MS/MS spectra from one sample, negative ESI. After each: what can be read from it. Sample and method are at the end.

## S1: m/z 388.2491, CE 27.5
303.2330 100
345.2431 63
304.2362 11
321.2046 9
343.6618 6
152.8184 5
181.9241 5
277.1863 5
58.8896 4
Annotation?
Ion formula probably C23H34NO4-.
Peak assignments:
  345.2431 = C22H33O3- (loss of HNCO)
  303.2330 = C20H31O2- (loss of C3H3NO2)

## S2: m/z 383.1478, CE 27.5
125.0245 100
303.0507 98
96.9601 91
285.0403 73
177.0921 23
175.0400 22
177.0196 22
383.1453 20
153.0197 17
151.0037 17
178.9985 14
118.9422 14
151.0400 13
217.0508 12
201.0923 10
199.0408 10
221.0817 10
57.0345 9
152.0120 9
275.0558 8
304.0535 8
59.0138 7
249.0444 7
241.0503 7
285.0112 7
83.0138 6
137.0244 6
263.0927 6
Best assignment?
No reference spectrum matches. No confident formula. By mass alone: 125.0245 C6H5O3-, 83.0138 C4H3O2-, 59.0138 C2H3O2-, 57.0345 C3H5O-.

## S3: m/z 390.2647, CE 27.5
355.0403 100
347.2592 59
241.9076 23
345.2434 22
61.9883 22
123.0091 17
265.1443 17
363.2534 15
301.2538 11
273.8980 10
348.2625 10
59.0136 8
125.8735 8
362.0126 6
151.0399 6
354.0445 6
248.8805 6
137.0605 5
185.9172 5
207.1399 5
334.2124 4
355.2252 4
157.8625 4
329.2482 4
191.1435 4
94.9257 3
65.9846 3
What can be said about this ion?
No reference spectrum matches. No confident formula. Mass differences fit HCN to 363.2534, HNCO to 347.2592, CH3NO to 345.2434. By mass alone: 59.0136 C2H3O2-.

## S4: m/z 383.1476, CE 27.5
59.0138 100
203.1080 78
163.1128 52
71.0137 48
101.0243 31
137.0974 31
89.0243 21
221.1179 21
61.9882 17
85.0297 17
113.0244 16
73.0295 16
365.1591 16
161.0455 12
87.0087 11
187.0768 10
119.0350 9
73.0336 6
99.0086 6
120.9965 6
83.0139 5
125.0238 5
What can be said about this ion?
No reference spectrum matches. Tentative formulas, best first: C15H28O9P- (86% of fragment height). Under C15H28O9P-: fragment formulas: 221.1179 C13H17O3-, 203.1080 C13H15O2-, 187.0768 C12H11O2-, 163.1128 C11H15O-, 161.0455 C6H9O5-, 137.0974 C9H13O-, 125.0238 C6H5O3-, 119.0350 C4H7O4-, 113.0244 C5H5O3-, 101.0243 C4H5O3-, 99.0086 C4H3O3-, 89.0243 C3H5O3-, 87.0087 C3H3O3-, 85.0297 C4H5O2-, 83.0139 C4H3O2-, 73.0295 C3H5O2-, 71.0137 C3H3O2-, 59.0138 C2H3O2-.

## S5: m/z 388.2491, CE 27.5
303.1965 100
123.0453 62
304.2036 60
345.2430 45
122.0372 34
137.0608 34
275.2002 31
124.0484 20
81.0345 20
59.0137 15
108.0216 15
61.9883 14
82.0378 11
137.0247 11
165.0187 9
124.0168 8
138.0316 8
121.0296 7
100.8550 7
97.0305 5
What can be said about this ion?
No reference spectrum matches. Tentative formulas, best first: C23H34NO4- (74% of fragment height). Under C23H34NO4-: fragment formulas: 345.2430 C22H33O3-, 303.1965 C19H27O3-, 165.0187 C8H5O4-, 137.0608 C8H9O2-, 137.0247 C7H5O3-, 123.0453 C7H7O2-, 121.0296 C7H5O2-, 97.0305 C5H5O2-, 81.0345 C5H5O-, 59.0137 C2H3O2-. Mass differences fit HNCO to 345.2430.

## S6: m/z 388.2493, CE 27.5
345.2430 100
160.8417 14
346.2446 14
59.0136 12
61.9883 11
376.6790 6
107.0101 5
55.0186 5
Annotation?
Ion formula probably C23H34NO4-.
Peak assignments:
  345.2430 = C22H33O3- (loss of HNCO)
  59.0136 = C2H3O2-
  55.0186 = C3H3O-

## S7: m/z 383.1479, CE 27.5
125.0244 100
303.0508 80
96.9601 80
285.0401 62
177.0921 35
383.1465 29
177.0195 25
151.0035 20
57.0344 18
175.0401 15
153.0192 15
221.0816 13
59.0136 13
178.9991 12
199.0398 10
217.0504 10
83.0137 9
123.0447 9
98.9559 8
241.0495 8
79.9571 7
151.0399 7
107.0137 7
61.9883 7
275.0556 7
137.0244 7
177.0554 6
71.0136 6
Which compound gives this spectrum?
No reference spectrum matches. No confident formula. By mass alone: 125.0244 C6H5O3-, 83.0137 C4H3O2-, 71.0136 C3H3O2-, 59.0136 C2H3O2-, 57.0344 C3H5O-.

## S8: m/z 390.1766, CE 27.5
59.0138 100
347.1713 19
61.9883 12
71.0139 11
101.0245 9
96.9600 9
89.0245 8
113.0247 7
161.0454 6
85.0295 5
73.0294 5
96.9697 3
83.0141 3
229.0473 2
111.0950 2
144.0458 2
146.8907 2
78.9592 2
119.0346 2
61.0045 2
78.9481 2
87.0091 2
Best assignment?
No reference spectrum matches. Tentative formulas, best first: C17H28NO9- (77% of fragment height). Under C17H28NO9-: assigned ions: 347.1713 C16H27O8-, 161.0454 C6H9O5-, 113.0247 C5H5O3-, 101.0245 C4H5O3-, 89.0245 C3H5O3-, 85.0295 C4H5O2-, 73.0294 C3H5O2-, 71.0139 C3H3O2-, 59.0138 C2H3O2-. Mass differences fit HNCO to 347.1713.

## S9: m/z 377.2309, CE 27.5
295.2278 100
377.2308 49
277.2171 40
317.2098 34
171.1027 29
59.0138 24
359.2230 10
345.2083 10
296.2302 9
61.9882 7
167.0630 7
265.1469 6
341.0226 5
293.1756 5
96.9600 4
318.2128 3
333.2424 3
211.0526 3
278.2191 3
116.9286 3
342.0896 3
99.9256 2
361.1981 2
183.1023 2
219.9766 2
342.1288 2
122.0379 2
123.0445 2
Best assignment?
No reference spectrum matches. No confident formula. Mass differences fit C2H4O2 to 317.2098. By mass alone: 171.1027 C9H15O3-, 59.0138 C2H3O2-.

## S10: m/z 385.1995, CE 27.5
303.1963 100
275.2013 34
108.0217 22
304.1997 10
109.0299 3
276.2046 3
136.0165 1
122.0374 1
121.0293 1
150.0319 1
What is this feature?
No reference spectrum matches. No confident formula.

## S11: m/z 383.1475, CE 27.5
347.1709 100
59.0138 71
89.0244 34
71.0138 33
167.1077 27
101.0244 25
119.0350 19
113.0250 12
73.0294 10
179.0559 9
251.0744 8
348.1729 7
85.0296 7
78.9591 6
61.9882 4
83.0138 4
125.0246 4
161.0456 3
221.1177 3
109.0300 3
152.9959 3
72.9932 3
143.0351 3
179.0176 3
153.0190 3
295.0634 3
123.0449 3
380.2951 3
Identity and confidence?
Ion C16H28ClO8-, likely [M+Cl]- of C16H28O8; structure open.
Peak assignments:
  347.1709 = C16H27O8- (loss of HCl)
  179.0559 = C6H11O6-
  167.1077 = C10H15O2-
  119.0350 = C4H7O4-
  113.0250 = C5H5O3-
  101.0244 = C4H5O3-
  89.0244 = C3H5O3-
  85.0296 = C4H5O2-
  78.9591 = CClO2-
  73.0294 = C3H5O2-
  71.0138 = C3H3O2-
  59.0138 = C2H3O2-

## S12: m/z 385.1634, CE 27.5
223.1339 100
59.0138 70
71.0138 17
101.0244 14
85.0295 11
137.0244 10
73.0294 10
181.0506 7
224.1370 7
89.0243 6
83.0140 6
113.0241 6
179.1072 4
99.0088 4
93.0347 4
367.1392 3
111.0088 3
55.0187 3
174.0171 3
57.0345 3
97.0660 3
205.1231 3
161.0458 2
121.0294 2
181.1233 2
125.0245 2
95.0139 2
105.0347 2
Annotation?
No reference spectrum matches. Tentative formulas, best first: C15H30O9P- (90% of fragment height). Under C15H30O9P-: main product ions: 223.1339 C13H19O3-, 181.0506 C9H9O4-, 179.1072 C11H15O2-, 137.0244 C7H5O3-, 113.0241 C5H5O3-, 101.0244 C4H5O3-, 89.0243 C3H5O3-, 85.0295 C4H5O2-, 83.0140 C4H3O2-, 73.0294 C3H5O2-, 71.0138 C3H3O2-, 59.0138 C2H3O2-.

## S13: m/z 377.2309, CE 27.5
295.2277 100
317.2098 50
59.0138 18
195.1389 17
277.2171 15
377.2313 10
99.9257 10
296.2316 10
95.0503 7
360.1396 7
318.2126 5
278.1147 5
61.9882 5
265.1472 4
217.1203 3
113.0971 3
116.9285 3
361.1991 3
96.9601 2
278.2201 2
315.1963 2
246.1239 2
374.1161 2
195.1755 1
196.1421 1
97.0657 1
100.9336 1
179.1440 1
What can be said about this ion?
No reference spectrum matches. No confident formula. Mass differences fit C2H4O2 to 317.2098. By mass alone: 95.0503 C6H7O-, 59.0138 C2H3O2-.

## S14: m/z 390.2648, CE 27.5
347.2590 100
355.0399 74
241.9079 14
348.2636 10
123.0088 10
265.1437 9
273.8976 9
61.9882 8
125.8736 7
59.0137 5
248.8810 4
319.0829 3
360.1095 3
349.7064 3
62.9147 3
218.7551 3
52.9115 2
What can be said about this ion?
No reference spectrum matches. No confident formula. Mass differences fit HNCO to 347.2590. By mass alone: 59.0137 C2H3O2-.

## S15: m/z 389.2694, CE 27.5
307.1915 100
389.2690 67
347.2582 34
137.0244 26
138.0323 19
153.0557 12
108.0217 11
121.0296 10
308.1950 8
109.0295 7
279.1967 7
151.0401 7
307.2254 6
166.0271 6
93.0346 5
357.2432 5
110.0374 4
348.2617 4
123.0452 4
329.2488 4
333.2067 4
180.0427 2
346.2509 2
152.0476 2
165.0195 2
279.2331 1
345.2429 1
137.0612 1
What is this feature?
Ion formula probably C24H37O4-.
Peak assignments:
  389.2690 = C24H37O4- precursor
  357.2432 = C23H33O3- (loss of CH4O)
  347.2582 = C22H35O3- (loss of C2H2O)
  307.1915 = C18H27O4- (loss of C6H10)
  279.1967 = C17H27O3- (loss of C7H10O)
  153.0557 = C8H9O3-
  151.0401 = C8H7O3-
  138.0323 = C7H6O3-•
  137.0244 = C7H5O3-
  123.0452 = C7H7O2-
  121.0296 = C7H5O2-
  109.0295 = C6H5O2-
  108.0217 = C6H4O2-•
  93.0346 = C6H5O-

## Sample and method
Species named by the depositors: Ardisia japonica
Mass spectrometer: Q Exactive
Data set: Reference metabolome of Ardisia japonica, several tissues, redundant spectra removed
